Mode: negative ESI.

{"title": "F1", "pepmass": 848.5831, "MZ": [327.2288, 774.5405, 775.5537, 848.5755], "i": [8.9, 100.0, 6.5, 12.4], "assignment": ["C15H36O5P-", "C45H77NO7P-", "", "C48H83NO9P- (precursor)"]}
Annotation: Best ion formula, uncertain: C48H83NO9P-. Confidence 0.78. Eluted at 136 s.

{"title": "F2", "pepmass": 958.6083, "MZ": [141.0183, 165.0484, 168.0677, 800.5852, 818.5480, 818.5762, 819.5775, 820.5794, 893.5762, 893.6098], "i": [35.7, 17.9, 17.9, 17.9, 26.8, 26.8, 100.0, 17.9, 44.7, 35.7], "assignment": ["C6H5O4-", "", "", "", "", "", "", "", "", ""]}
Annotation: Best ion formula, uncertain: C48H88F3NO12P-. Another ion of the same compound would help confirm this. Confidence 0.64. Eluted at 137 s.

{"title": "F3", "pepmass": 292.0683, "MZ": [124.0358, 124.0483, 135.0230], "i": [15.7, 100.0, 15.7], "assignment": ["", "", "C5H8ClO2-"]}
Annotation: Best ion formula, uncertain: C10H15ClN3O5-. Another ion of the same compound would help confirm this. Confidence 0.53. Eluted at 137 s.

{"title": "F4", "pepmass": 918.6226, "MZ": [87.0094, 776.5715, 794.5178, 794.5654, 795.5797, 818.5802, 844.5853, 845.5901, 868.5561, 868.5934], "i": [8.5, 5.7, 11.2, 75.1, 8.5, 8.5, 100.0, 8.5, 8.5, 18.1], "assignment": ["C3H3O3-", "", "", "C45H81NO8P-", "", "", "C49H83NO8P-", "", "", ""]}
Annotation: Best ion formula, uncertain: C52H89NO10P-. Confidence 0.57. Eluted at 137 s.

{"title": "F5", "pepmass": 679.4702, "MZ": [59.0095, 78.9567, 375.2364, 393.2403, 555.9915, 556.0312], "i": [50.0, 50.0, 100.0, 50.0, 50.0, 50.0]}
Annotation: Best ion formula, uncertain: C39H68O7P-. Eluted at 138 s.

{"title": "F6", "pepmass": 898.6520, "MZ": [141.0133, 750.5040, 750.5386, 766.5408, 767.5331, 790.5186, 802.5743, 824.5934, 825.6388, 898.6617], "i": [10.7, 14.2, 44.9, 100.0, 10.7, 10.7, 14.2, 57.3, 10.7, 14.2], "assignment": ["", "", "C43H77NO7P-", "", "C47H76O6P-", "", "C47H81NO7P-", "", "", "C50H93NO10P- (precursor)"]}
Annotation: Best ion formula, uncertain: C50H93NO10P-. Class: Glycerophospholipids. Confidence 0.58. The spectrum may be mixed. Eluted at 138 s.

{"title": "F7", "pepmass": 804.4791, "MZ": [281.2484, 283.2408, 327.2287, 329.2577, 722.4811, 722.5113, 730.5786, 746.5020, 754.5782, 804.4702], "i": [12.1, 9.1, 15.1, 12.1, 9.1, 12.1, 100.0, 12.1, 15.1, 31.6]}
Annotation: Best ion formula, uncertain: C44H71NO10P-. Eluted at 139 s.

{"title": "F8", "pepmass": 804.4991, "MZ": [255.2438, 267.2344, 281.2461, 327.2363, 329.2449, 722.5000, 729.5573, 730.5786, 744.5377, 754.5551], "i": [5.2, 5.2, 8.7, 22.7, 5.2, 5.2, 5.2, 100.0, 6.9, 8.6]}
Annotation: Best ion formula, uncertain: C39H74F3NO10P-. Another ion of the same compound would help confirm this. Eluted at 139 s.

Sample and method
Sample origin: Homo sapiens
MS platform: ABI Sciex 6600 TripleTOF
Study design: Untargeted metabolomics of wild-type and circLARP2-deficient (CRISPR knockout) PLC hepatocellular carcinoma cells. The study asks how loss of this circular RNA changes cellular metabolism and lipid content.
Genotype: wild type
Strain: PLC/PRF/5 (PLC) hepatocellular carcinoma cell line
Material: Cultured cells
Sample: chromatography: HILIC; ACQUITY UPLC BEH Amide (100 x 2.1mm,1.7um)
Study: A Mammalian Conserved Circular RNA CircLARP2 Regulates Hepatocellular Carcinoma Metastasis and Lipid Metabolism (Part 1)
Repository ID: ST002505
